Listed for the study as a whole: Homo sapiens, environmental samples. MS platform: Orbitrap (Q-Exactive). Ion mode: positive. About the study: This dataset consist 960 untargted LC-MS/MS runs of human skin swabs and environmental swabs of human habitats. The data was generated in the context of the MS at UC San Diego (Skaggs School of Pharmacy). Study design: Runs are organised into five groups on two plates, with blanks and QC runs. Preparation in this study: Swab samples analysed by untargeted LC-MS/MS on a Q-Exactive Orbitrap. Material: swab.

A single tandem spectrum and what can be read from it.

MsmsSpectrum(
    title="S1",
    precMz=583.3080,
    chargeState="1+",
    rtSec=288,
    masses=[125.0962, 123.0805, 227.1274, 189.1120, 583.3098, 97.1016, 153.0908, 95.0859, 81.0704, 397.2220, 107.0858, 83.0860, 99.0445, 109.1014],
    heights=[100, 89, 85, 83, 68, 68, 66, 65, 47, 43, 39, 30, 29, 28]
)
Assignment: Ion formula probably C28H48NaO11+. This ion alone may not settle the call. Confidence 0.56.
Peak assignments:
81.0704 C6H9+
83.0860 C6H11+
95.0859 C7H11+
97.1016 C7H13+
99.0445 C5H7O2+
107.0858 C8H11+
109.1014 C8H13+
153.0908 C9H13O2+
189.1120 C9H17O4+
227.1274 C12H19O4+
397.2220 C21H33O7+
583.3098 precursor
